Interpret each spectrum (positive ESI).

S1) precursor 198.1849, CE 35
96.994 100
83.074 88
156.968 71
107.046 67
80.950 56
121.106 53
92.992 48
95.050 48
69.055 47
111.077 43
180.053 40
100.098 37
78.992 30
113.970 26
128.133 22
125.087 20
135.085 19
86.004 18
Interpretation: Ion formula probably C12H24NO+. Much of the strong signal is not assigned to this ion. RT 507 s.

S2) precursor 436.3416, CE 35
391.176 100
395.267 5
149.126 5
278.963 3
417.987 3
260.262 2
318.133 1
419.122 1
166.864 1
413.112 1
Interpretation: Ion formula probably C26H46NO4+. Much of the strong signal is not assigned to this ion. RT 507 s.

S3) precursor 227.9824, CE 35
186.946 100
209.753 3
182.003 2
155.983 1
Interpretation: Reads as inorganic or metal-containing ion. Confidence 0.65. RT 511 s.

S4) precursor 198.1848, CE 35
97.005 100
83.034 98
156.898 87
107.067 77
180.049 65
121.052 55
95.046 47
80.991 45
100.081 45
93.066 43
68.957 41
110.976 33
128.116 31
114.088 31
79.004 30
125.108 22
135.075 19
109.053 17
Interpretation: Ion formula probably C12H24NO+. A better scan would help confirm this. Much of the strong signal is not assigned to this ion. RT 523 s.

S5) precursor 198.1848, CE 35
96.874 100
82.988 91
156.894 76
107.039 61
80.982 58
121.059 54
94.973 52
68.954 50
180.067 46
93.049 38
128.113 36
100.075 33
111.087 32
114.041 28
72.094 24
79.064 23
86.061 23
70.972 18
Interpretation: Ion formula probably C12H24NO+. A better scan would help confirm this. Much of the strong signal is not assigned to this ion. RT 525 s.

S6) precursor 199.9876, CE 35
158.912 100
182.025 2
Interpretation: Reads as inorganic or metal-containing ion. A better scan would help confirm this. Confidence 0.78. RT 518 s.

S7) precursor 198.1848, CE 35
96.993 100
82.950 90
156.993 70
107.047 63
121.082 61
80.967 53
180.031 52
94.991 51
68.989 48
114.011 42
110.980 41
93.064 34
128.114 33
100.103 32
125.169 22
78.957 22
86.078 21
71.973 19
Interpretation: Ion formula probably C12H24NO+. A better scan would help confirm this. Much of the strong signal is not assigned to this ion. RT 521 s.

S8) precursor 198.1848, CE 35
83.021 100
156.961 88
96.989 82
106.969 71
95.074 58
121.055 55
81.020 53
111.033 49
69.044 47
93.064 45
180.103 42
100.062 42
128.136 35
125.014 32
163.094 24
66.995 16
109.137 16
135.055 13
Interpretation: Ion formula probably C12H24NO+. A better scan would help confirm this. Much of the strong signal is not assigned to this ion. RT 527 s.

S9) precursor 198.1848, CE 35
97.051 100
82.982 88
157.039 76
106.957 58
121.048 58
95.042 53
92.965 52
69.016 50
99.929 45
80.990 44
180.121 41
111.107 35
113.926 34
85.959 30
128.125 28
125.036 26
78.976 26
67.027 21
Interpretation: Ion formula probably C12H24NO+. Much of the strong signal is not assigned to this ion. RT 518 s.

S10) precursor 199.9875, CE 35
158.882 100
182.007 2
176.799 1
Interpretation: Reads as inorganic or metal-containing ion. A better scan would help confirm this. Confidence 0.78. The spectrum may be mixed. RT 509 s.

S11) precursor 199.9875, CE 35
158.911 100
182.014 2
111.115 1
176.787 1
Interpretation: Reads as inorganic or metal-containing ion. Confidence 0.65. The spectrum may be mixed. RT 516 s.

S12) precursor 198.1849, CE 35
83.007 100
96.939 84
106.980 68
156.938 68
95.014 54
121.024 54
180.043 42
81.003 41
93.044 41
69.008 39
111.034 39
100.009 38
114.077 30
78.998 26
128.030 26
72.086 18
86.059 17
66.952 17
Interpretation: Ion formula probably C12H24NO+. A better scan would help confirm this. Much of the strong signal is not assigned to this ion. RT 530 s.

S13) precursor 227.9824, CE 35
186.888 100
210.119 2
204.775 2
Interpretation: Reads as inorganic or metal-containing ion. A better scan would help confirm this. Confidence 0.78. RT 518 s.

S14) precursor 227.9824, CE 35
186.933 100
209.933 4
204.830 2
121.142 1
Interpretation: Reads as inorganic or metal-containing ion. Confidence 0.65. RT 509 s.

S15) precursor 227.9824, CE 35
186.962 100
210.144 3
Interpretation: Reads as inorganic or metal-containing ion. A better scan would help confirm this. Confidence 0.78. RT 520 s.

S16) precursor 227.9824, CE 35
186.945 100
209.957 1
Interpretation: Reads as inorganic or metal-containing ion. A better scan would help confirm this. Confidence 0.78. RT 530 s.

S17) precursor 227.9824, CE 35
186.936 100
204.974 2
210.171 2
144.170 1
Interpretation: Reads as inorganic or metal-containing ion. Confidence 0.65. The spectrum may be mixed. RT 532 s.

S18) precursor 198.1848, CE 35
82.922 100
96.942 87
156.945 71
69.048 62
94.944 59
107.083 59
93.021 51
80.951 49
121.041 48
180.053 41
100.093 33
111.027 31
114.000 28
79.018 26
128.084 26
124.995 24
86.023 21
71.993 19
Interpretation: Ion formula probably C12H24NO+. Much of the strong signal is not assigned to this ion. RT 532 s.

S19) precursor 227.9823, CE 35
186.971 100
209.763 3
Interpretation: Reads as inorganic or metal-containing ion. A better scan would help confirm this. Confidence 0.78. RT 522 s.

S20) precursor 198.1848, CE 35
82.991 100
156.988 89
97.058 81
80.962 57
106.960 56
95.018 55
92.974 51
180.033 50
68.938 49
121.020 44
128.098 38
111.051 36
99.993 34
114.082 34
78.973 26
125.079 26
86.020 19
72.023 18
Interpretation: Ion formula probably C12H24NO+. A better scan would help confirm this. Much of the strong signal is not assigned to this ion. The spectrum may be mixed. RT 514 s.

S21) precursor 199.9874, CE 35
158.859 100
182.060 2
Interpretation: Reads as inorganic or metal-containing ion. A better scan would help confirm this. Confidence 0.78. The spectrum may be mixed. RT 511 s.

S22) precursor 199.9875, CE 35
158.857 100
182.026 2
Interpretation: Reads as inorganic or metal-containing ion. A better scan would help confirm this. Confidence 0.78. RT 513 s.

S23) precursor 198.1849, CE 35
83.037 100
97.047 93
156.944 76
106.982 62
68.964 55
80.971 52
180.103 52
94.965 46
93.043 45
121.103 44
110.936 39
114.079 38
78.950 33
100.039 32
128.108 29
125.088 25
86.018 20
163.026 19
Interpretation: Ion formula probably C12H24NO+. Much of the strong signal is not assigned to this ion. RT 516 s.

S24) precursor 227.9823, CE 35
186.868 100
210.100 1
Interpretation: Reads as inorganic or metal-containing ion. A better scan would help confirm this. Confidence 0.78. RT 527 s.

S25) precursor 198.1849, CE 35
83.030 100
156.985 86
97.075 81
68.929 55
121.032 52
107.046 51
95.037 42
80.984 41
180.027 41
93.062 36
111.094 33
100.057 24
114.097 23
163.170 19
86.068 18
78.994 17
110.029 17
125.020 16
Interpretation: Ion formula probably C12H24NO+. A better scan would help confirm this. Much of the strong signal is not assigned to this ion. RT 509 s.

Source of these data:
Listed for the study as a whole: Petroselinum crispum, blank sample
Mass spectrometer: LTQ-FT (Thermo Fisher Scientific)
This injection: tissue: shoot; treatment: cultivation shelf grown, 34S labeled; cultivar: Paramount; organism: Petroselinum crispum
Study: LC-MS analysis of parsley
